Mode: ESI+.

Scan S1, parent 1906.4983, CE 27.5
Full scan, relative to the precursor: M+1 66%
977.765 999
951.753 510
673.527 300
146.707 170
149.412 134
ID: Ion formula probably C126H201O12+. This ion alone may not settle the call. Much of the strong signal is not assigned to this ion. It comes off at 1199 s.

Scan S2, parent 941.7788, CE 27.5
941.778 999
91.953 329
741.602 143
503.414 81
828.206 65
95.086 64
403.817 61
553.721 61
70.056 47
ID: The ion is C57H106NaO8+. This ion alone may not settle the call. The spectrum may be mixed. It comes off at 1204 s.

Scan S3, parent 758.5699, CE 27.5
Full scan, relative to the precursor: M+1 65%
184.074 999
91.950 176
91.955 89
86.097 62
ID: Likely formula C42H80NO8P ([M+H]+, ion C42H81NO8P+). Class: Glycerophospholipids. It comes off at 1210 s.
Annotated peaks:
  86.097 = C5H12N+
  184.074 = C5H15NO4P+

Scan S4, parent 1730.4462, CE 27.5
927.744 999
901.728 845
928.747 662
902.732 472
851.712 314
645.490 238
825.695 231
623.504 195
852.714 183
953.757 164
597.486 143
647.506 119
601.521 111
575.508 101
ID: Ion formula probably C112H193O12+. This ion alone may not settle the call. Much of the strong signal is not assigned to this ion. It comes off at 1214 s.

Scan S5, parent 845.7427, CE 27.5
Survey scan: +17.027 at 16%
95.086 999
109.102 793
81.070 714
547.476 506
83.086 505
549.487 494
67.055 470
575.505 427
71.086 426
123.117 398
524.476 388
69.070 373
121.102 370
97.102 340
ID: Ion formula probably C53H98NO6+. It comes off at 1215 s.

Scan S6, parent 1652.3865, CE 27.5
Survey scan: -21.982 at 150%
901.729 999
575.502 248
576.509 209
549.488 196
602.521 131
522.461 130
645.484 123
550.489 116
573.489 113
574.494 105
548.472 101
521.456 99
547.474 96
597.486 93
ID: Ion formula probably C104H188NaO12+. This ion alone may not settle the call. Much of the strong signal is not assigned to this ion. It comes off at 1215 s.

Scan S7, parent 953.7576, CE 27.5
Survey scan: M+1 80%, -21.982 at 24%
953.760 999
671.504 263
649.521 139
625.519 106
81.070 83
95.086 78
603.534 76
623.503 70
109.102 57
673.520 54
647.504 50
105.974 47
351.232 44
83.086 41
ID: Ion formula probably C61H102NaO6+. It comes off at 1225 s.
Annotated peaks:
  81.070 = C6H9+
  83.086 = C6H11+
  95.086 = C7H11+
  109.102 = C8H13+
  953.760 = C61H102NaO6+ precursor

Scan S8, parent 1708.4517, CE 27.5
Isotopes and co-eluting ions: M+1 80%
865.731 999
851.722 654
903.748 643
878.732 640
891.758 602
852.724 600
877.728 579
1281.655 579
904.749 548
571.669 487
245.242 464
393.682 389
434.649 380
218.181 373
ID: Ion formula probably C108H196NaO12+. This ion alone may not settle the call. Much of the strong signal is not assigned to this ion. It comes off at 1233 s.

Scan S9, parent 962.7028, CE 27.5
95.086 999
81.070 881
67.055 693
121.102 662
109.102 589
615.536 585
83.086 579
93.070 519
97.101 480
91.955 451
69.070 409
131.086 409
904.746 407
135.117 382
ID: By mass alone: 135.117 C10H15+, 131.086 C10H11+, 121.102 C9H13+, 109.102 C8H13+, 97.101 C7H13+, 95.086 C7H11+, 93.070 C7H9+, 83.086 C6H11+, 81.070 C6H9+, 69.070 C5H9+, 67.055 C5H7+. The spectrum may be mixed. It comes off at 1234 s.

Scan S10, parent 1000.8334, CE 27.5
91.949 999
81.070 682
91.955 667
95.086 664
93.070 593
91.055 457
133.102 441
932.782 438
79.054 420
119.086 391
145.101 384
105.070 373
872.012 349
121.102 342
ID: Ion formula probably C65H110NO6+. It comes off at 1245 s.
Annotated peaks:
  79.054 = C6H7+
  81.070 = C6H9+
  91.055 = C7H7+
  93.070 = C7H9+
  95.086 = C7H11+
  105.070 = C8H9+
  119.086 = C9H11+
  121.102 = C9H13+
  133.102 = C10H13+
  145.101 = C11H13+
  932.782 = C64H102NO3+

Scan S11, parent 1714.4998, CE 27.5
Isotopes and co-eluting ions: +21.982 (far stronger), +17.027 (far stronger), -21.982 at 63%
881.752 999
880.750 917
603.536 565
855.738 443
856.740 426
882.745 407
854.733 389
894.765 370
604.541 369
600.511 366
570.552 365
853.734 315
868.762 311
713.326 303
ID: Ion formula probably C110H201O12+. This ion alone may not settle the call. Much of the strong signal is not assigned to this ion. It comes off at 1253 s.

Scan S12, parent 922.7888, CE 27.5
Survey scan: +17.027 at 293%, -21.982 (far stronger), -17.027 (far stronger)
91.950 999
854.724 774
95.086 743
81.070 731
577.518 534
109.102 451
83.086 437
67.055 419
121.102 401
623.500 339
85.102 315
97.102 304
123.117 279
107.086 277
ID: Ion formula probably C59H104NO6+. It comes off at 1253 s.
Annotated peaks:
  67.055 = C5H7+
  81.070 = C6H9+
  83.086 = C6H11+
  85.102 = C6H13+
  95.086 = C7H11+
  97.102 = C7H13+
  107.086 = C8H11+
  109.102 = C8H13+
  121.102 = C9H13+
  123.117 = C9H15+
  577.518 = C37H69O4+
  854.724 = C54H96NO6+

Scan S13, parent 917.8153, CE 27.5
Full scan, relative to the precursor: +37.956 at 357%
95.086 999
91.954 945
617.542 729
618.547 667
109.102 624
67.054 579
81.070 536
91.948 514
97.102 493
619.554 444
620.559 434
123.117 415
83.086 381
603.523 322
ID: By mass alone: 123.117 C9H15+, 109.102 C8H13+, 97.102 C7H13+, 95.086 C7H11+, 83.086 C6H11+, 81.070 C6H9+, 67.054 C5H7+. It comes off at 1256 s.

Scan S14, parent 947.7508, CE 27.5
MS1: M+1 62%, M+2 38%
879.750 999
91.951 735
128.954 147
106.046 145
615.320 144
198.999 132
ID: Ion formula probably C59H104KO6+. This ion alone may not settle the call. It comes off at 1258 s.

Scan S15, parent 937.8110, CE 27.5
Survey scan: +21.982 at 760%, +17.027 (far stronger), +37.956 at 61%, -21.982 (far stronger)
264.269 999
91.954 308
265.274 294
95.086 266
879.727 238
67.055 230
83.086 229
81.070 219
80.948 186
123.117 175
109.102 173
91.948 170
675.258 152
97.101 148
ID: By mass alone: 123.117 C9H15+, 109.102 C8H13+, 97.101 C7H13+, 95.086 C7H11+, 83.086 C6H11+, 81.070 C6H9+, 67.055 C5H7+. It comes off at 1258 s.

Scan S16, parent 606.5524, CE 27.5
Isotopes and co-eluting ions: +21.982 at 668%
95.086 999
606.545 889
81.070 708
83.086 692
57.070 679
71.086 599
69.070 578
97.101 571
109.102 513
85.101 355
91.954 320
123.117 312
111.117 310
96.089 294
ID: By mass alone: 123.117 C9H15+, 111.117 C8H15+, 109.102 C8H13+, 97.101 C7H13+, 95.086 C7H11+, 85.101 C6H13+, 83.086 C6H11+, 81.070 C6H9+, 71.086 C5H11+, 69.070 C5H9+, 57.070 C4H9+. It comes off at 1258 s.

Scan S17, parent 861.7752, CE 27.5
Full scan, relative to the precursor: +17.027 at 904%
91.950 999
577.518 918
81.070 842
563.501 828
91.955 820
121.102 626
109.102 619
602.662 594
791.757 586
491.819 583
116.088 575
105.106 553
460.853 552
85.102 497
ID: Ion formula probably C54H102NO6+. What was isolated is the M+1 isotope of that ion. It comes off at 1259 s.

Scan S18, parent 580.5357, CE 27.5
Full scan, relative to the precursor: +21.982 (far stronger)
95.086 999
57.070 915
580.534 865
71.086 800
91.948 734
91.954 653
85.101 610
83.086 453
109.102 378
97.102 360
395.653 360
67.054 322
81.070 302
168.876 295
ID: By mass alone: 109.102 C8H13+, 97.102 C7H13+, 95.086 C7H11+, 85.101 C6H13+, 83.086 C6H11+, 81.070 C6H9+, 71.086 C5H11+, 67.054 C5H7+, 57.070 C4H9+. It comes off at 1259 s.

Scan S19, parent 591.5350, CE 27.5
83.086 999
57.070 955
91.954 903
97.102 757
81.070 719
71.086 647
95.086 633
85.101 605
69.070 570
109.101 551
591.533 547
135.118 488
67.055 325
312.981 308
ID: Ion formula probably C38H71O4+. It comes off at 1264 s.
Annotated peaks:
  57.070 = C4H9+
  67.055 = C5H7+
  69.070 = C5H9+
  71.086 = C5H11+
  81.070 = C6H9+
  83.086 = C6H11+
  85.101 = C6H13+
  95.086 = C7H11+
  97.102 = C7H13+
  109.101 = C8H13+
  135.118 = C10H15+
  591.533 = C38H71O4+ precursor

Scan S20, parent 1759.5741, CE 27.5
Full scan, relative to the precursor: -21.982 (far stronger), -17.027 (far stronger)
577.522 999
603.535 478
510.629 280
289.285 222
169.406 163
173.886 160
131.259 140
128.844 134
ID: The ion is C112H208NO12+. This ion alone may not settle the call. Much of the strong signal is not assigned to this ion. It comes off at 1267 s.

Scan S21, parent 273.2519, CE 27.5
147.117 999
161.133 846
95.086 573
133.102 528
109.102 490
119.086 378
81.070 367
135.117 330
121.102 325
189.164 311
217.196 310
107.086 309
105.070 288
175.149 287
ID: No confident match or formula. The spectrum may be mixed. It comes off at 1278 s.

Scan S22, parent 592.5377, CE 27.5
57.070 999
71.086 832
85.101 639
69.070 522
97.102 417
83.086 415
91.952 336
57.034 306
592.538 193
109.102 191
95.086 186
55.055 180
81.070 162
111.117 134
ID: By mass alone: 111.117 C8H15+, 109.102 C8H13+, 97.102 C7H13+, 95.086 C7H11+, 85.101 C6H13+, 83.086 C6H11+, 81.070 C6H9+, 71.086 C5H11+, 69.070 C5H9+, 57.070 C4H9+, 57.034 C3H5O+, 55.055 C4H7+. It comes off at 1280 s.

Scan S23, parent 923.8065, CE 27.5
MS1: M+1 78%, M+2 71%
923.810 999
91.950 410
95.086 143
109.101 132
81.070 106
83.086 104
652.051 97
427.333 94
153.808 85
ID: The ion is C58H108NaO6+. This ion alone may not settle the call. It comes off at 1294 s.

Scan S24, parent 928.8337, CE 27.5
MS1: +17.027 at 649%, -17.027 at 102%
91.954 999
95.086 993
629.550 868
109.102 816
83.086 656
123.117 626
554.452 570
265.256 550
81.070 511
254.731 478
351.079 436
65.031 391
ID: The ion is C59H110NO6+. Class: Glycerolipids. It comes off at 1294 s.
Annotated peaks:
  81.070 = C6H9+
  83.086 = C6H11+
  95.086 = C7H11+
  109.102 = C8H13+
  123.117 = C9H15+
  629.550 = C41H73O4+

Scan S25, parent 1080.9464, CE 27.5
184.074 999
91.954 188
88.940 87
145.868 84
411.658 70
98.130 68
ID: Ion formula probably C65H128N2O7P+. What was isolated is the M+1 isotope of that ion. It comes off at 1294 s.

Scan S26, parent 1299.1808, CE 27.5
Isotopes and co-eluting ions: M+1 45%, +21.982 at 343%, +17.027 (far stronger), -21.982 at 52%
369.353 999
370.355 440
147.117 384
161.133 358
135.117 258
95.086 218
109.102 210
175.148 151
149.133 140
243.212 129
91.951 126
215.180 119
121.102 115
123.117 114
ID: By mass alone: 161.133 C12H17+, 149.133 C11H17+, 147.117 C11H15+, 135.117 C10H15+, 123.117 C9H15+, 121.102 C9H13+, 109.102 C8H13+, 95.086 C7H11+. It comes off at 1297 s.

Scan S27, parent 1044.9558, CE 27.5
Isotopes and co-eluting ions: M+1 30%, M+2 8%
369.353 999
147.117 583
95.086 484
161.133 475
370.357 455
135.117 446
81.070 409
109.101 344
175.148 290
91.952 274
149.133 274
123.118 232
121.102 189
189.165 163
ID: By mass alone: 161.133 C12H17+, 149.133 C11H17+, 147.117 C11H15+, 135.117 C10H15+, 123.118 C9H15+, 121.102 C9H13+, 109.101 C8H13+, 95.086 C7H11+, 81.070 C6H9+. It comes off at 1297 s.

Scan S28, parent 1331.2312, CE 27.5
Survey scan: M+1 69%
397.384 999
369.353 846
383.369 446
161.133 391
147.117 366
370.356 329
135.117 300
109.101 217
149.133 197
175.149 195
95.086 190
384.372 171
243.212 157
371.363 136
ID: By mass alone: 161.133 C12H17+, 149.133 C11H17+, 147.117 C11H15+, 135.117 C10H15+, 109.101 C8H13+, 95.086 C7H11+. It comes off at 1305 s.

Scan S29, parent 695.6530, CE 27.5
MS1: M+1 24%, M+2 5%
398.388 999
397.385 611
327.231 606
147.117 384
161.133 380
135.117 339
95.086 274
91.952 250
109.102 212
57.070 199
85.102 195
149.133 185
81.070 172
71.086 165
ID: The ion is C47H84NO2+. Class: Steroids and steroid derivatives. What was isolated is the M+1 isotope of that ion. It comes off at 1305 s.

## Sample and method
Acquired on: Thermo Q Exactive Orbitrap
Study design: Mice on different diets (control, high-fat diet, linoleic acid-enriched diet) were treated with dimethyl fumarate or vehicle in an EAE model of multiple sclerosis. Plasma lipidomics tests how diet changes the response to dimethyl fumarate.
Run type: pooled QC
Sample: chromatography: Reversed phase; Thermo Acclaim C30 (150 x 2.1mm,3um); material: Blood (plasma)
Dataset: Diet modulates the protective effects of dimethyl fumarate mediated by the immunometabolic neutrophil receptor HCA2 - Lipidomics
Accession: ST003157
